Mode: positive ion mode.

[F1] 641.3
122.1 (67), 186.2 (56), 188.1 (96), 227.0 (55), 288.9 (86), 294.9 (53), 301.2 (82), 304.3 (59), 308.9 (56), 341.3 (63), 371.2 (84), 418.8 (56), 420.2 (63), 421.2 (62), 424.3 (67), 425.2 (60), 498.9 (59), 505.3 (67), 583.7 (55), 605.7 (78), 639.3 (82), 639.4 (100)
Ion formula probably C36H41N4O7+. This ion alone may not settle the call. tR 566 s.

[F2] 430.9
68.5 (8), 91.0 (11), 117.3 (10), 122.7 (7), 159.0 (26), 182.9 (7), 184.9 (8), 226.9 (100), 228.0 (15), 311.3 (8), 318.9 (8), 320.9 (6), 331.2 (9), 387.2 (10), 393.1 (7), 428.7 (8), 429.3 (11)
Likely inorganic or metal-containing ion. This scan alone may not settle the call. tR 635 s.

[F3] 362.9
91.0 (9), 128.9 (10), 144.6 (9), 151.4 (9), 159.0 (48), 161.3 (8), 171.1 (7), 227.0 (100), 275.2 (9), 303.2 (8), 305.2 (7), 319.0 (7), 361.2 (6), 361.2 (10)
Likely inorganic or metal-containing ion. This scan alone may not settle the call. tR 648 s.

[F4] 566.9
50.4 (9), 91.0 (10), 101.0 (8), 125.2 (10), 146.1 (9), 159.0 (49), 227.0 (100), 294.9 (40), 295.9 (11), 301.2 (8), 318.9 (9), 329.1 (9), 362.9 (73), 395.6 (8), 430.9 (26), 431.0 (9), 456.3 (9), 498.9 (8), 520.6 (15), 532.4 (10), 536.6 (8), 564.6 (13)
Likely inorganic or metal-containing ion. This scan alone may not settle the call. tR 663 s.

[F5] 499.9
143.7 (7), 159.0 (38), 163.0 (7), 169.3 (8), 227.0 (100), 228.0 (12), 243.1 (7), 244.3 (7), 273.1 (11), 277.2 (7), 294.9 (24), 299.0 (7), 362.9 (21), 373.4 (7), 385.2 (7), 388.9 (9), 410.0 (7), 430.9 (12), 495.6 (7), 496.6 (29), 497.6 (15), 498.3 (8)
Likely inorganic or metal-containing ion. This scan alone may not settle the call. tR 687 s.

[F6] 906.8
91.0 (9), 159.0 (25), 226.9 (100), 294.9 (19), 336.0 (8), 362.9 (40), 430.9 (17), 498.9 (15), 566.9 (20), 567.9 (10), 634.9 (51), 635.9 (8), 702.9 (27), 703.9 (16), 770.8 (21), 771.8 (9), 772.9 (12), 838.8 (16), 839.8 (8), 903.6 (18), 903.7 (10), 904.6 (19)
Ion formula probably C57H112NO6+. This scan alone may not settle the call. tR 713 s.

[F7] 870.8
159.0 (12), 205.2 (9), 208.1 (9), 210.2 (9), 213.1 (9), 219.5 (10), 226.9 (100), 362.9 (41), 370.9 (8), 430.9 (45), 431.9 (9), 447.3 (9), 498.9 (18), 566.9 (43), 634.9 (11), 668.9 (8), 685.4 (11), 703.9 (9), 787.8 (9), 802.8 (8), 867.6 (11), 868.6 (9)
Ion formula probably C56H104NO5+. This ion alone may not settle the call. tR 723 s.

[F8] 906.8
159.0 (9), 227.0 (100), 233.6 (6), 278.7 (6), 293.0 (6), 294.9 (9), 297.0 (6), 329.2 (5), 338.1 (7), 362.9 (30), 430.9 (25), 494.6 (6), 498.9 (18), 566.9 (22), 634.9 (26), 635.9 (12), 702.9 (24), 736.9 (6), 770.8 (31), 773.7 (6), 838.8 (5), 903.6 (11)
Ion formula probably C57H112NO6+. This scan alone may not settle the call. tR 745 s.

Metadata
Organism: Cyanobacteria
Mass spectrometer: maXis
Preparation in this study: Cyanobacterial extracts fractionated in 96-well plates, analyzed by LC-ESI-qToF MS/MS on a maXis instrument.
Method: LC-ESI-qToF MS/MS, maXis
Project: Cyanobacteria
